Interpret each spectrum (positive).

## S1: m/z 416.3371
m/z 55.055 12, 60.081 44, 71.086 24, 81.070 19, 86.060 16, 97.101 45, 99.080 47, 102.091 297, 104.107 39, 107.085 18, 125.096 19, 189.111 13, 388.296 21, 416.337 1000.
Tentative composition C23H46NO5+. (p = 0.85). tR 4.0 min.
Peaks: 416.337 = precursor | 189.111 = C9H17O4+ | 125.096 = C8H13O+ | 107.085 = C8H11+ | 104.107 = C5H14NO+ | 102.091 = C5H12NO+ | 99.080 = C6H11O+ | 97.101 = C7H13+ | 86.060 = C4H8NO+ | 81.070 = C6H9+ | 71.086 = C5H11+ | 60.081 = C3H10N+ | 55.055 = C4H7+

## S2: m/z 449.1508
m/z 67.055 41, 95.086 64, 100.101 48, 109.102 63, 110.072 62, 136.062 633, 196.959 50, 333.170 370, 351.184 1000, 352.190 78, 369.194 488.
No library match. No confident formula. Precursor loses SO3 to 369.194. By mass alone: 109.102 C8H13+, 95.086 C7H11+. tR 4.0 min.

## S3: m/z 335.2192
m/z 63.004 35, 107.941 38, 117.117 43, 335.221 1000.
Tentative composition C20H31O4+. A better scan would help confirm this. tR 4.0 min.

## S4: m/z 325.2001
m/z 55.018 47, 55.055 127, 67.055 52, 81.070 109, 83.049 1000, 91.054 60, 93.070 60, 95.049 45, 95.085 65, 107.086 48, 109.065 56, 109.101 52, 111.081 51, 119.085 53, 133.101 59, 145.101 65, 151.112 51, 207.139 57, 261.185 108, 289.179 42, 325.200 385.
Tentative composition C18H29O5+. (p = 0.74). tR 4.1 min.
Peaks: 325.200 = precursor | 289.179 = C18H25O3+ (2 H2O lost) | 261.185 = C17H25O2+ (CH2O2 + H2O lost) | 207.139 = C13H19O2+ | 151.112 = C10H15O+ | 145.101 = C11H13+ | 133.101 = C10H13+ | 119.085 = C9H11+ | 111.081 = C7H11O+ | 109.101 = C8H13+ | 109.065 = C7H9O+ | 107.086 = C8H11+ | 95.085 = C7H11+ | 95.049 = C6H7O+ | 93.070 = C7H9+ | 91.054 = C7H7+ | 83.049 = C5H7O+ | 81.070 = C6H9+ | 67.055 = C5H7+ | 55.055 = C4H7+ | 55.018 = C3H3O+

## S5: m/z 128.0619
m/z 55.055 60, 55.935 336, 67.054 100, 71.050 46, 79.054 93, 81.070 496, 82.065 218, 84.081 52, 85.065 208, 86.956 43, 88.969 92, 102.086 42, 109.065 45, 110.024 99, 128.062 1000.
Likely inorganic or metal-containing ion. A better scan would help confirm this. (p = 0.78). tR 4.1 min.

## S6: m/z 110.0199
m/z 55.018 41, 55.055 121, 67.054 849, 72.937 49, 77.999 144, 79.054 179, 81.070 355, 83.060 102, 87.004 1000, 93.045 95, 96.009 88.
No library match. No confident formula. tR 4.1 min.

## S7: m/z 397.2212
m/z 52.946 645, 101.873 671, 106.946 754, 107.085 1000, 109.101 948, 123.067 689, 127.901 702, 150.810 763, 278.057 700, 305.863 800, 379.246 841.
Tentative composition C21H33O7+. A better scan would help confirm this. tR 4.1 min.

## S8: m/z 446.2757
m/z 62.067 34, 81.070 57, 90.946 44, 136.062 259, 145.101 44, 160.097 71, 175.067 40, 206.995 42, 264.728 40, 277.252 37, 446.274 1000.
Tentative composition C23H36N5O4+. Another ion of the same compound would help confirm this. (p = 0.57). tR 4.1 min.
Peaks: 446.274 = precursor | 277.252 = C19H33O+ | 160.097 = C7H14NO3+ | 145.101 = C11H13+ | 136.062 = C5H6N5+ | 81.070 = C6H9+

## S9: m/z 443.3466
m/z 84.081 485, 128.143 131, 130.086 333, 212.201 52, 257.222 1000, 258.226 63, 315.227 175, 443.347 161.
Likely formula C24H46N2O5 ([M+H]+, ion C24H47N2O5+). A better scan would help confirm this. (p = 0.73). tR 4.1 min.
Peaks: 443.347 = precursor | 315.227 = C16H31N2O4+ | 257.222 = C14H29N2O2+ | 212.201 = C13H26NO+ | 130.086 = C6H12NO2+ | 128.143 = C8H18N+ | 84.081 = C5H10N+

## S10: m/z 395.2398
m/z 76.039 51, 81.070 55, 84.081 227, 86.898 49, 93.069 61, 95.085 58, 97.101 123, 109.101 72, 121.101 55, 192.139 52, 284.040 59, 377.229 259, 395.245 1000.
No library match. No confident formula. Precursor loses H2O to 377.229. By mass alone: 121.101 C9H13+, 109.101 C8H13+, 97.101 C7H13+, 95.085 C7H11+, 93.069 C7H9+, 84.081 C5H10N+, 81.070 C6H9+, 76.039 C2H6NO2+. tR 4.1 min.

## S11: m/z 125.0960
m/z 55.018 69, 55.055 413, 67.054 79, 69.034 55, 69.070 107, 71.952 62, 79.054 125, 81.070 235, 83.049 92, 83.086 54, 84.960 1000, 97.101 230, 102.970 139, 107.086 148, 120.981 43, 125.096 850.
Likely formula C8H12O ([M+H]+, ion C8H13O+). (p = 0.75). tR 4.1 min.
Peaks: 125.096 = precursor | 107.086 = C8H11+ (H2O lost) | 97.101 = C7H13+ (CO lost) | 83.086 = C6H11+ (C2H2O lost) | 83.049 = C5H7O+ (C3H6 lost) | 81.070 = C6H9+ (C2H4O lost) | 79.054 = C6H7+ (C2H6O lost) | 69.070 = C5H9+ (C3H4O lost) | 69.034 = C4H5O+ (C4H8 lost) | 67.054 = C5H7+ (C3H6O lost) | 55.055 = C4H7+ (C4H6O lost) | 55.018 = C3H3O+ (C5H10 lost)
Structure candidates for C8H12O [M+H]+, most likely first: 0.04 3,5-Dimethyl-2-cyclohexen-1-one, CC1=CC(=O)CC(C)C1 | 0.04 3,4-dimethylcyclohex-2-en-1-one, CC1=CC(=O)CCC1C | 0.04 2,5-dimethylcyclohex-2-en-1-one, CC1=CCC(C)CC1=O | 0.88 not listed

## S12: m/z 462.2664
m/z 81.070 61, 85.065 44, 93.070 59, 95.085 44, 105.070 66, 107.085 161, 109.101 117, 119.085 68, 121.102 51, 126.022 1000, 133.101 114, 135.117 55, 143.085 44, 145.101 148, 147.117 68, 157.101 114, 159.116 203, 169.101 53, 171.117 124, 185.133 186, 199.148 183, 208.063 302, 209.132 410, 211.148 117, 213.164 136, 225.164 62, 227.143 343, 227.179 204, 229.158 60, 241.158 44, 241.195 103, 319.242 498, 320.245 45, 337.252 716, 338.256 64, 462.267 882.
Tentative composition C26H40NO4S+. (p = 0.64). tR 4.1 min.
Peaks: 462.267 = precursor | 337.252 = C24H33O+ | 319.242 = C24H31+ | 241.195 = C18H25+ | 241.158 = C17H21O+ | 229.158 = C16H21O+ | 227.179 = C17H23+ | 227.143 = C16H19O+ | 225.164 = C17H21+ | 213.164 = C16H21+ | 211.148 = C16H19+ | 209.132 = C16H17+ | 208.063 = C7H14NO4S+ | 199.148 = C15H19+ | 185.133 = C14H17+ | 171.117 = C13H15+ | 169.101 = C13H13+ | 159.116 = C12H15+ | 157.101 = C12H13+ | 147.117 = C11H15+ | 145.101 = C11H13+ | 143.085 = C11H11+ | 135.117 = C10H15+ | 133.101 = C10H13+ | 126.022 = C2H8NO3S+ | 121.102 = C9H13+ | 119.085 = C9H11+ | 109.101 = C8H13+ | 107.085 = C8H11+ | 105.070 = C8H9+ | 95.085 = C7H11+ | 93.070 = C7H9+ | 85.065 = C5H9O+ | 81.070 = C6H9+

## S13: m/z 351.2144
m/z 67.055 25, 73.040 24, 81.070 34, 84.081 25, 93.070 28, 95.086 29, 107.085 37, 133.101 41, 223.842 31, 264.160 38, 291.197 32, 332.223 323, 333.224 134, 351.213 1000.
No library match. No confident formula. By mass alone: 133.101 C10H13+, 107.085 C8H11+, 95.086 C7H11+, 93.070 C7H9+, 84.081 C5H10N+, 81.070 C6H9+, 73.040 C2H5N2O+, 67.055 C5H7+. tR 4.1 min.

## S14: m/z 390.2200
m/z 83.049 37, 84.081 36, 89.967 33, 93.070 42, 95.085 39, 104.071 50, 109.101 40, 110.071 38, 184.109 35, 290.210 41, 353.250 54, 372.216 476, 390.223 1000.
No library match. No confident formula. By mass alone: 110.071 C5H8N3+, 109.101 C8H13+, 104.071 C4H10NO2+, 95.085 C7H11+, 93.070 C7H9+, 84.081 C5H10N+, 83.049 C5H7O+. tR 4.1 min.

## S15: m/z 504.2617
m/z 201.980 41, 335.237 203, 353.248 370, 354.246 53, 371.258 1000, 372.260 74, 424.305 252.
Tentative composition C24H42NO8S+. tR 4.2 min.

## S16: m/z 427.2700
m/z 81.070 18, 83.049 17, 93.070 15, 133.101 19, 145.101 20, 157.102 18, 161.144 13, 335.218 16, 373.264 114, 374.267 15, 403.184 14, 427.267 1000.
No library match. No confident formula. By mass alone: 157.102 C12H13+, 145.101 C11H13+, 133.101 C10H13+, 93.070 C7H9+, 83.049 C5H7O+, 81.070 C6H9+. tR 4.2 min.

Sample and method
Organism: Mus musculus
Acquired on: Q Exactive
Study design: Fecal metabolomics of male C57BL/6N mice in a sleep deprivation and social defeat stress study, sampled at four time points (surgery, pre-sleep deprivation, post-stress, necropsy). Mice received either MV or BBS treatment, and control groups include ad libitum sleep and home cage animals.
Time: necropsy
Latitude and longitude as deposited: 42.06 N, 87.67 W
Material: stool
Method: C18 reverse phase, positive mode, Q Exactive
Extract: methanol-water (1:1)
Strain: C57BL/6N
Sleep: sleep deprivation
Treatment: MV
Title: ONR Primary - Stool
Accession: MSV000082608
